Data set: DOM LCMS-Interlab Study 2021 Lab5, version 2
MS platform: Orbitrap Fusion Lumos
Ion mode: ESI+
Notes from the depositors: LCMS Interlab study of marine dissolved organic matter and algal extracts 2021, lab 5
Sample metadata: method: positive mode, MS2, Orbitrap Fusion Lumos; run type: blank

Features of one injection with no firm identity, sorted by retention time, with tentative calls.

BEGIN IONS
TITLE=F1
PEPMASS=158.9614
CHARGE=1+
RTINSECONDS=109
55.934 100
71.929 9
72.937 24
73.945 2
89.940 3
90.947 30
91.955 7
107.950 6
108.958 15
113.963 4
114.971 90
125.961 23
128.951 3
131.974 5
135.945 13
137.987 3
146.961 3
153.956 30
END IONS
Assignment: Reads as inorganic or metal-containing ion. Estimated probability 0.80.

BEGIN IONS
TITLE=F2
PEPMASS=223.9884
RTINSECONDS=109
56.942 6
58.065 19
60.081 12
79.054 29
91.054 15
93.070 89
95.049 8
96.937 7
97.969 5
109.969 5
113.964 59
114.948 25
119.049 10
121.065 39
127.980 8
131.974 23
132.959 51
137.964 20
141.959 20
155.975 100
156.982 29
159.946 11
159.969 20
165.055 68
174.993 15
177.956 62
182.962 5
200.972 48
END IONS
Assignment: Reads as inorganic or metal-containing ion. Estimated probability 0.80.

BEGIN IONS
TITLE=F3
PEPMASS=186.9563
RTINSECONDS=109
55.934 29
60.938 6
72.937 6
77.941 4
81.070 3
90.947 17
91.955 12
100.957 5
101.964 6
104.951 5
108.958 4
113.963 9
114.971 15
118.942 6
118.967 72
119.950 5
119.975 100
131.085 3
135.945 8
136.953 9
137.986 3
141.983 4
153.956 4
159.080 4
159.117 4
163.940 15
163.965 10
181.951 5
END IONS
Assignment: Reads as inorganic or metal-containing ion. Estimated probability 0.80.

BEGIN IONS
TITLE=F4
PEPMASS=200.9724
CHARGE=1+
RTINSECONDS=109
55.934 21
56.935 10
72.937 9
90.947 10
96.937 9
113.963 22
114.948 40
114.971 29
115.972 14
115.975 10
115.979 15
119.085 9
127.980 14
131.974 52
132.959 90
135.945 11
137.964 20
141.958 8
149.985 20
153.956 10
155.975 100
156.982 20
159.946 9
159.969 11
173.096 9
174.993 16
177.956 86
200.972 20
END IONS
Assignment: Reads as inorganic or metal-containing ion. Estimated probability 0.80.

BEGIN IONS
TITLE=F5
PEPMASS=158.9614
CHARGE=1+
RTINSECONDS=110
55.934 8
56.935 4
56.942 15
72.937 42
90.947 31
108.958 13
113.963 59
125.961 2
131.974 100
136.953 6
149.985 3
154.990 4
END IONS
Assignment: Reads as inorganic or metal-containing ion. Estimated probability 0.80.

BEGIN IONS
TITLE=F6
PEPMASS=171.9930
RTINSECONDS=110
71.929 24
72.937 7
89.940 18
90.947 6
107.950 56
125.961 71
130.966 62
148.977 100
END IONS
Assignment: Reads as inorganic or metal-containing ion. Estimated probability 0.80.

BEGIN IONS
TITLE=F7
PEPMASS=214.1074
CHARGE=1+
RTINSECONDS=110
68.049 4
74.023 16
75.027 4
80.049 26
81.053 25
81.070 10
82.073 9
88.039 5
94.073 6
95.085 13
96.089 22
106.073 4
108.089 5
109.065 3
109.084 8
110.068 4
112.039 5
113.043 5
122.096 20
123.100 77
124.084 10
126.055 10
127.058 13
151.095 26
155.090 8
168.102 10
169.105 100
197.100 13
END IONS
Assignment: Composition C10H16NO4+; not identified further. Some main peaks are unassigned, so the spectrum may be mixed.

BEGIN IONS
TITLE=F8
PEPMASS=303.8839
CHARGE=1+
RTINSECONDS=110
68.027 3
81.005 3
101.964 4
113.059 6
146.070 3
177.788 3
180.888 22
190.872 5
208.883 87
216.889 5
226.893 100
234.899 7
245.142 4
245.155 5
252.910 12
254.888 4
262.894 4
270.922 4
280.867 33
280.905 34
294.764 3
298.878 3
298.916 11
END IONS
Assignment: Reads as inorganic or metal-containing ion. Estimated probability 0.80.

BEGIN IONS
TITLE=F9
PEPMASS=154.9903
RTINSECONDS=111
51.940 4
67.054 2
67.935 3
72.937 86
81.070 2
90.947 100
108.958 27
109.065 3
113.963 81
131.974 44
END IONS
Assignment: Reads as inorganic or metal-containing ion. Estimated probability 0.80.

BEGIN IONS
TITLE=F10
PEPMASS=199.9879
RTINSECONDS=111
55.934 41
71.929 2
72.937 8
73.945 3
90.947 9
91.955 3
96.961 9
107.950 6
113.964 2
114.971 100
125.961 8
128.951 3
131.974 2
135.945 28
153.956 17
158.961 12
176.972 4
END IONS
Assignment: Reads as inorganic or metal-containing ion. Estimated probability 0.80.

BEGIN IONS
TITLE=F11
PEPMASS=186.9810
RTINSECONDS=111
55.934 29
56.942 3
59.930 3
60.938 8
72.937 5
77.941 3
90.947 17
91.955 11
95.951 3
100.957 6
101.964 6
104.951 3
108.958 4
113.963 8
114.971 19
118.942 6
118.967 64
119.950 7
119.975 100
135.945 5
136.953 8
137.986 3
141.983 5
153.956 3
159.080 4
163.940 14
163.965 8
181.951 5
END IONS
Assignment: Reads as inorganic or metal-containing ion. Estimated probability 0.80.

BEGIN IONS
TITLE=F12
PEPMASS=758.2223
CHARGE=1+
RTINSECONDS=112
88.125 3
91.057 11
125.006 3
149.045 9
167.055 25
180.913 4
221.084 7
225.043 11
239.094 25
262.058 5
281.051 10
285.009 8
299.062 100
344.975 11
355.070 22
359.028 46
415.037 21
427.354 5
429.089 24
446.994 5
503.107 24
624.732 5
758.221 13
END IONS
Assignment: Reads as siloxane background ion. Estimated probability 0.95.

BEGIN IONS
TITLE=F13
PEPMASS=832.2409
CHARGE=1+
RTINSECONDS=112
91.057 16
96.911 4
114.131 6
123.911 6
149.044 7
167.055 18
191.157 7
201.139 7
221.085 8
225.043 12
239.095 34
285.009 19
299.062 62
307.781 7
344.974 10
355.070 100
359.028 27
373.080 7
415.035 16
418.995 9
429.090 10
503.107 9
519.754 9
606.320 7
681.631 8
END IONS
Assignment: Reads as siloxane background ion. Estimated probability 0.95.

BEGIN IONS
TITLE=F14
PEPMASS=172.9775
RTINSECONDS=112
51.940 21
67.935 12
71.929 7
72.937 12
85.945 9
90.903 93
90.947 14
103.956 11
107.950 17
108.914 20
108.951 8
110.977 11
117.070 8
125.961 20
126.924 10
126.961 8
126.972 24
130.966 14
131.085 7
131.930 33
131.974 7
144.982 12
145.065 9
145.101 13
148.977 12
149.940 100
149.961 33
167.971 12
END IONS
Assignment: Reads as inorganic or metal-containing ion. Estimated probability 0.80.

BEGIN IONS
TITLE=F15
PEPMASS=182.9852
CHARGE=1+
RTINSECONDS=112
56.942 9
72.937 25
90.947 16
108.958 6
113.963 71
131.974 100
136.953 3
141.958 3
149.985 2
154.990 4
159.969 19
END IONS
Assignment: Reads as inorganic or metal-containing ion. Estimated probability 0.80.
